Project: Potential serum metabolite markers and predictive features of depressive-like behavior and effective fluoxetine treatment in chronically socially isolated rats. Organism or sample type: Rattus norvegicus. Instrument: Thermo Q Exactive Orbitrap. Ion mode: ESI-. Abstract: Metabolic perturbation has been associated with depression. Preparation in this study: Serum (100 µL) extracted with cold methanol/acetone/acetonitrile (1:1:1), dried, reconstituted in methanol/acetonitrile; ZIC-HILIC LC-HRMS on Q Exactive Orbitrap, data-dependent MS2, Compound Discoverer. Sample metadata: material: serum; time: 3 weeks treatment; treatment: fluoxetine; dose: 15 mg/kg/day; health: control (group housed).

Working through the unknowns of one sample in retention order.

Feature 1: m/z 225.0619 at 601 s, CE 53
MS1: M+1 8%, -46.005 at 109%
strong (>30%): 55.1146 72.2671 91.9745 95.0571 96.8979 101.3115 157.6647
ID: Ion formula probably C8H9N4O4-. This ion alone may not settle the call. Much of the strong signal is not assigned to this ion.

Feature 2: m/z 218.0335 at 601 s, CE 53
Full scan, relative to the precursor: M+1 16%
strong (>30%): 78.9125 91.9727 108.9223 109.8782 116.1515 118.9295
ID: Likely inorganic or metal-containing ion. (p = 0.65)

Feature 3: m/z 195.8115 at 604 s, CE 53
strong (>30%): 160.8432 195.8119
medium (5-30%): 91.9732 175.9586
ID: Likely inorganic or metal-containing ion. This scan alone may not settle the call. (p = 0.74)

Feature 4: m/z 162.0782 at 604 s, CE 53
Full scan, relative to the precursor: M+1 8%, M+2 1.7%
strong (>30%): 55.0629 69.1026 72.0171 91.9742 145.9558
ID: Ion formula probably C7H8N5-. Much of the strong signal is not assigned to this ion.

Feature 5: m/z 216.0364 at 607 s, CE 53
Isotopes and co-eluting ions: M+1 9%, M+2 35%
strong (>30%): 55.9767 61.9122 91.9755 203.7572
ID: Likely inorganic or metal-containing ion. (p = 0.65)

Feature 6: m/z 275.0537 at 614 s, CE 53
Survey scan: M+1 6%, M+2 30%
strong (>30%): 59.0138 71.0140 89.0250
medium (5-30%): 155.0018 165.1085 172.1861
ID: Ranked ion formulas (unconfirmed): C8H16ClO8- 0.18; C7H16O9P- 0.16.

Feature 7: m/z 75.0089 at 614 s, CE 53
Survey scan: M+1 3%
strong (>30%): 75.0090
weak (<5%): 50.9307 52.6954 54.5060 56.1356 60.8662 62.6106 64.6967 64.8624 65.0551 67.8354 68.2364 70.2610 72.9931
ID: Ion formula probably C2H3O3-.

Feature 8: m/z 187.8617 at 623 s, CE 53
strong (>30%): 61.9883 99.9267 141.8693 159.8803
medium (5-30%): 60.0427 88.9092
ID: Likely inorganic or metal-containing ion. (p = 0.80)

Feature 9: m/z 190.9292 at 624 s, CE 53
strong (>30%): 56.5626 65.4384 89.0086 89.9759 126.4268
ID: Likely inorganic or metal-containing ion. This scan alone may not settle the call. (p = 0.78)

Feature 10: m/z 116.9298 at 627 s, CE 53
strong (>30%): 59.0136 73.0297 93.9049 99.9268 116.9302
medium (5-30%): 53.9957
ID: Unknown. The spectrum may be mixed.

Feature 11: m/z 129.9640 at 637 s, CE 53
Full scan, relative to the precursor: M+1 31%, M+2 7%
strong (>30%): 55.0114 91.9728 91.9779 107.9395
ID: Likely inorganic or metal-containing ion. (p = 0.65)

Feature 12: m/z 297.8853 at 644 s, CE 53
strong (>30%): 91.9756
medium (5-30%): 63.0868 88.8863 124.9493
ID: Likely inorganic or metal-containing ion. (p = 0.65)

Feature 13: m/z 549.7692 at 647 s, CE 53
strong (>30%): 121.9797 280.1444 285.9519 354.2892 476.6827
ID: Likely inorganic or metal-containing ion. (p = 0.65)

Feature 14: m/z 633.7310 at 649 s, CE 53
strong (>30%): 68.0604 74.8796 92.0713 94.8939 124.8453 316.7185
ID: Likely inorganic or metal-containing ion. (p = 0.65)

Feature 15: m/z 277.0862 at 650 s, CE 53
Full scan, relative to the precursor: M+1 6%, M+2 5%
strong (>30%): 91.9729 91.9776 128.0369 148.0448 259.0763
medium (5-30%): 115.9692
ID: Composition C10H17N2O5S-; not identified further.

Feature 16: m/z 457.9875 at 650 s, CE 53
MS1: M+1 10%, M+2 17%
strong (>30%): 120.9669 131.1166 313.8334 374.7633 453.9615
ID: Likely inorganic or metal-containing ion. (p = 0.65)
